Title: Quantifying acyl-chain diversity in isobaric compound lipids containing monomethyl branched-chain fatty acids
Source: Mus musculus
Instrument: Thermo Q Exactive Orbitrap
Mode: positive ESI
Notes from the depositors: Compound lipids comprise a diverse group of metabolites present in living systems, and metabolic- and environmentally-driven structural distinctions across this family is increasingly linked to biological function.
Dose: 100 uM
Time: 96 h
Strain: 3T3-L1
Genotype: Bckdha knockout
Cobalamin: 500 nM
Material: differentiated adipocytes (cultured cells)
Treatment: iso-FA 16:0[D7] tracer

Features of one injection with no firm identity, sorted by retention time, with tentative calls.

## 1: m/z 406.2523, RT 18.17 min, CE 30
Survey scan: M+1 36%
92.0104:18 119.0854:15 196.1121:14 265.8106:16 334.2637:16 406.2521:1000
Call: Best ion formula, uncertain: C30H32N+.

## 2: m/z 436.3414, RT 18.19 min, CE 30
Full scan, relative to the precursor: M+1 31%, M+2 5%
57.0698:97 [C4H9+] 71.0854:135 [C5H11+] 92.0094:37 149.0228:1000 [C8H5O3+] 167.0334:151 [C8H7O4+]
Call: Ion C26H46NO4+, likely [M+NH4]+ of C26H42O4; structure open.
Ranked candidates for C26H42O4 [M+NH4]+: Dinonyl phthalate, CCCCCCCCCOC(=O)c1ccccc1C(=O)OCCCCCCCCC 0.11; Octyl decyl phthalate, CCCCCCCCCCOC(=O)c1ccccc1C(=O)OCCCCCCCC 0.05; 1-O-heptyl 2-O-undecyl benzene-1,2-dicarboxylate, CCCCCCCCCCCOC(=O)c1ccccc1C(=O)OCCCCCCC 0.04; bis(2-ethylheptyl) benzene-1,2-dicarboxylate, CCCCCC(CC)COC(=O)c1ccccc1C(=O)OCC(CC)CCCCC 0.03; something else 0.77

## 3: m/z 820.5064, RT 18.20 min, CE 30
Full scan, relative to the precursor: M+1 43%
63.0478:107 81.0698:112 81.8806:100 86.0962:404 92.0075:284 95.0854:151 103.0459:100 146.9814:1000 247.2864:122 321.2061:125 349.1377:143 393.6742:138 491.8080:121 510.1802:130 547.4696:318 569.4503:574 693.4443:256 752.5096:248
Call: Low-mass fragments fit 95.0854 C7H11+, 86.0962 C5H12N+, 81.0698 C6H9+. Commonly read as 86.0962 (leucine or isoleucine immonium), though other structures fit.

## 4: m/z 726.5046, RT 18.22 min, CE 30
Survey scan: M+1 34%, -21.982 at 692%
86.0965:439 [C5H12N+] 111.8865:146 146.9812:1000 [C2H5NaO4P+] 208.0052:175 543.4339:337
Call: Tentatively the lipid PC 30:1 (C38H74NO8P, [M+Na]+).

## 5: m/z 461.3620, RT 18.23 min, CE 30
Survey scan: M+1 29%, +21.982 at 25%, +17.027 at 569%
57.0699:909 [C4H9+] 71.0855:1000 [C5H11+] 80.9071:130 85.1010:912 [C6H13+] 88.9697:151 92.0095:158 105.9754:140 149.0228:695 [C8H5O3+] 219.0712:144 371.2335:166 371.3811:145
Call: Tentatively CC(C)CCCCCCCCOC(=O)c1ccccc1C(=O)OCCCCCCCC(C)C or a related isomer (C29H48O4, [M+H]+). Class: Benzene and substituted derivatives.
Ranked candidates for C29H48O4 [M+H]+: CC(C)CCCCCCCCOC(=O)c1ccccc1C(=O)OCCCCCCCC(C)C 0.16; 1-O-decyl 2-O-undecyl benzene-1,2-dicarboxylate, CCCCCCCCCCCOC(=O)c1ccccc1C(=O)OCCCCCCCCCC 0.08; CC(C)CCCCCCCCCCOC(=O)c1ccccc1C(=O)OCCCCCC(C)C 0.05; 1-O-decyl 2-O-(9-methyldecyl) benzene-1,2-dicarboxylate, CCCCCCCCCCOC(=O)c1ccccc1C(=O)OCCCCCCCCC(C)C 0.04; 2-O-(8-methylnonyl) 1-O-undecyl benzene-1,2-dicarboxylate, CCCCCCCCCCCOC(=O)c1ccccc1C(=O)OCCCCCCCC(C)C 0.03; something else 0.64

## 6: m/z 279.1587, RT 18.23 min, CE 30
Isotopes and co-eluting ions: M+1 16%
57.0699:49 [C4H9+] 71.0853:54 [C5H11+] 149.0230:1000 [C8H5O3+] 167.0335:37
Call: Tentatively MEHP, CCCCC(CC)COC(=O)c1ccccc1C(=O)O (C16H22O4, [M+H]+). Class: Benzene and substituted derivatives.
Ranked candidates for C16H22O4 [M+H]+: MEHP, CCCCC(CC)COC(=O)c1ccccc1C(=O)O 0.66; Octyl hydrogen phthalate, CCCCCCCCOC(=O)c1ccccc1C(=O)O 0.04; something else 0.30

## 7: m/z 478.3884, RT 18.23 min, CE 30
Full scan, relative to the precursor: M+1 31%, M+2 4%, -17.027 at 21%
71.0855:42 [C5H11+] 88.1118:1000 [C5H14N+]
Call: Best ion formula, uncertain: C29H52NO4+.

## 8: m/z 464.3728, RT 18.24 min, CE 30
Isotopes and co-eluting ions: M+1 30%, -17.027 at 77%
57.0699:35 74.0963:1000 [C4H12N+] 149.0226:35
Call: Best ion formula, uncertain: C28H50NO4+.

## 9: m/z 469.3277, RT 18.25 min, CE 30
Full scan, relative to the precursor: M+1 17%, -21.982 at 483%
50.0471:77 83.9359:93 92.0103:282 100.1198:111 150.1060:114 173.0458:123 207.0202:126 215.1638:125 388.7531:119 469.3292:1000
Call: Best ion formula, uncertain: C28H46NaO4+. This ion alone may not settle the call.

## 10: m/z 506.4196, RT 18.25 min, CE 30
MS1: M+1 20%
57.0699:265 [C4H9+] 60.0811:1000 88.1120:520 148.8111:267
Call: Ion formula C31H56NO4+; adduct and structure open. A better scan would help confirm this.

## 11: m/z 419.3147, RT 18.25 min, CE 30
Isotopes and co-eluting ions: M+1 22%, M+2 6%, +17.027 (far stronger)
57.0700:525 [C4H9+] 71.0854:757 [C5H11+] 85.1011:444 [C6H13+] 92.0095:93 95.8668:73 105.0908:91 [C5H13O2+] 117.8599:100 149.0230:1000 [C8H5O3+] 162.0651:88 256.9936:84 335.7274:101
Call: Ion C26H43O4+, likely [M+H]+ of C26H42O4; structure open. Class: Benzene and substituted derivatives.
Ranked candidates for C26H42O4 [M+H]+: Diisononyl phthalate, CC(C)CCCCCCOC(=O)c1ccccc1C(=O)OCCCCCCC(C)C 0.30; Bis(3,5,5-trimethylhexyl) phthalate, CC(CCOC(=O)c1ccccc1C(=O)OCCC(C)CC(C)(C)C)CC(C)(C)C 0.05; bis(2,4-dimethylheptyl) benzene-1,2-dicarboxylate, CCCC(C)CC(C)COC(=O)c1ccccc1C(=O)OCC(C)CC(C)CCC 0.03; something else 0.62

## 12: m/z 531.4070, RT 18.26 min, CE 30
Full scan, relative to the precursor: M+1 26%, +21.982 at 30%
57.0698:252 [C4H9+] 71.0854:242 [C5H11+] 73.0283:206 [C3H5O2+] 85.1010:237 [C6H13+] 92.0087:379 93.8569:95 97.1014:125 [C7H13+] 105.0004:1000 [C3H5O2S+] 154.9134:106 292.0761:120 303.1516:124 500.4211:125
Call: Best ion formula, uncertain: C30H59O5S+.
Ranked candidates for C30H58O5S [M+H]+: Didodecyl 3,3'-sulphinylbispropionate, CCCCCCCCCCCCOC(=O)CC[S+]([O-])CCC(=O)OCCCCCCCCCCCC 0.28; CCCCCCCCCCCCOC(=O)CCSCCC(=O)OCCCCCCCCCCCCO (in silico) 0.03; something else 0.69

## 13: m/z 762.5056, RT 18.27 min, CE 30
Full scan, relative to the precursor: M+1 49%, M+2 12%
67.0539:345 [C5H7+] 69.0697:336 [C5H9+] 81.0698:439 [C6H9+] 91.0543:201 [C7H7+] 92.0093:220 93.0700:251 [C7H9+] 95.0857:354 [C7H11+] 97.1010:210 [C7H13+] 119.0850:223 [C9H11+] 121.1010:280 [C9H13+] 131.1233:192 143.0852:196 [C11H11+] 184.0729:817 [C5H15NO4P+] 262.1455:234 429.7283:226 439.7681:208 621.4840:1000
Call: Ion formula C43H73NO8P+; adduct and structure open. Class: Glycerophospholipids.

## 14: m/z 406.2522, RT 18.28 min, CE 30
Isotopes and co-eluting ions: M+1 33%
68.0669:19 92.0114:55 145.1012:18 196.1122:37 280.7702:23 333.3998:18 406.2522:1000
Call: Best ion formula, uncertain: C30H32N+. A better scan would help confirm this.

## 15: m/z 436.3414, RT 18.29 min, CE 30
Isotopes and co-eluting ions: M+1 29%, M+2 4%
57.0700:95 [C4H9+] 71.0855:136 [C5H11+] 149.0229:1000 [C8H5O3+] 167.0334:125 [C8H7O4+]
Call: Ion C26H46NO4+, likely [M+NH4]+ of C26H42O4; structure open. Class: Benzene and substituted derivatives.
Ranked candidates for C26H42O4 [M+NH4]+: Dinonyl phthalate, CCCCCCCCCOC(=O)c1ccccc1C(=O)OCCCCCCCCC 0.11; Octyl decyl phthalate, CCCCCCCCCCOC(=O)c1ccccc1C(=O)OCCCCCCCC 0.05; 1-O-heptyl 2-O-undecyl benzene-1,2-dicarboxylate, CCCCCCCCCCCOC(=O)c1ccccc1C(=O)OCCCCCCC 0.04; bis(2-ethylheptyl) benzene-1,2-dicarboxylate, CCCCCC(CC)COC(=O)c1ccccc1C(=O)OCC(CC)CCCCC 0.03; something else 0.77

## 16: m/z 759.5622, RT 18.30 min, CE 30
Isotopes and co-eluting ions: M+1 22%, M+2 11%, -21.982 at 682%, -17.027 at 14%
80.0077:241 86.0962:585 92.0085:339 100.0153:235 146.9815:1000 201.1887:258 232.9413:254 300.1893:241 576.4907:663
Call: Best ion formula, uncertain: C41H80N2O8P+. This ion alone may not settle the call. Some main peaks are unassigned, so the spectrum may be mixed.

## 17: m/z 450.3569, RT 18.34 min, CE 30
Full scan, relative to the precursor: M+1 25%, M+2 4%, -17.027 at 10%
60.0809:1000 [C3H10N+] 149.0229:104 [C8H5O3+]
Call: Ion formula C27H48NO4+; adduct and structure open. A better scan would help confirm this.

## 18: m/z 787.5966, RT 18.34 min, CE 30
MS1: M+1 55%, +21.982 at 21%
86.0963:83 [C5H12N+] 184.0731:1000 [C5H15NO4P+]
Call: Ion C43H84N2O8P+, likely [M+NH4]+ of C43H80NO8P; structure open.

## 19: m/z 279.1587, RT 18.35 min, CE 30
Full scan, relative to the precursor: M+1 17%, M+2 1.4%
57.0699:47 [C4H9+] 71.0855:52 [C5H11+] 149.0230:1000 [C8H5O3+] 167.0337:38
Call: Tentatively MEHP, CCCCC(CC)COC(=O)c1ccccc1C(=O)O (C16H22O4, [M+H]+). Class: Benzene and substituted derivatives.
Ranked candidates for C16H22O4 [M+H]+: MEHP, CCCCC(CC)COC(=O)c1ccccc1C(=O)O 0.66; Octyl hydrogen phthalate, CCCCCCCCOC(=O)c1ccccc1C(=O)O 0.04; something else 0.30

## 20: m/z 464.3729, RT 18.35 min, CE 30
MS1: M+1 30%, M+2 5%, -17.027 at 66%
57.0699:44 [C4H9+] 74.0963:1000 [C4H12N+] 149.0228:46 [C8H5O3+]
Call: Best ion formula, uncertain: C28H50NO4+.

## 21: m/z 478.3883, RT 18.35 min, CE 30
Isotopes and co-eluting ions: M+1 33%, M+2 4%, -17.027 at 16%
71.0855:36 88.1118:1000 [C5H14N+]
Call: Best ion formula, uncertain: C29H52NO4+.

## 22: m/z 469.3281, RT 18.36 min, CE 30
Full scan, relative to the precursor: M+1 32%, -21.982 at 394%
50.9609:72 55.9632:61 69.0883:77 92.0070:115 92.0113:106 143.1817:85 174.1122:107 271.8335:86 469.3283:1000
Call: Best ion formula, uncertain: C28H46NaO4+. This ion alone may not settle the call.

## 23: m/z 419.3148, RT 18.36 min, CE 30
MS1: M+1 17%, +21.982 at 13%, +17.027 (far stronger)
57.0700:459 [C4H9+] 71.0855:676 [C5H11+] 85.1008:440 [C6H13+] 92.0069:143 92.0120:77 94.0824:65 126.1272:77 133.0333:62 149.0230:1000 [C8H5O3+] 174.1000:71
Call: Ion C26H43O4+, likely [M+H]+ of C26H42O4; structure open. Class: Benzene and substituted derivatives.
Ranked candidates for C26H42O4 [M+H]+: Diisononyl phthalate, CC(C)CCCCCCOC(=O)c1ccccc1C(=O)OCCCCCCC(C)C 0.30; Bis(3,5,5-trimethylhexyl) phthalate, CC(CCOC(=O)c1ccccc1C(=O)OCCC(C)CC(C)(C)C)CC(C)(C)C 0.05; bis(2,4-dimethylheptyl) benzene-1,2-dicarboxylate, CCCC(C)CC(C)COC(=O)c1ccccc1C(=O)OCC(C)CC(C)CCC 0.03; something else 0.62

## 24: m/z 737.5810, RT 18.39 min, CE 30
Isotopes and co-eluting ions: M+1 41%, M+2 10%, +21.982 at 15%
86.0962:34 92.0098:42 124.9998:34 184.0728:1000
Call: Candidate ion formulas, none certain: C39H82N2O8P+ (67% of fragment height).

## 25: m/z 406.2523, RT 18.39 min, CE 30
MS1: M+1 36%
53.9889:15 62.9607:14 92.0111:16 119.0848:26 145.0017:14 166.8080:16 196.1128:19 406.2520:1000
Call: Best ion formula, uncertain: C30H32N+.
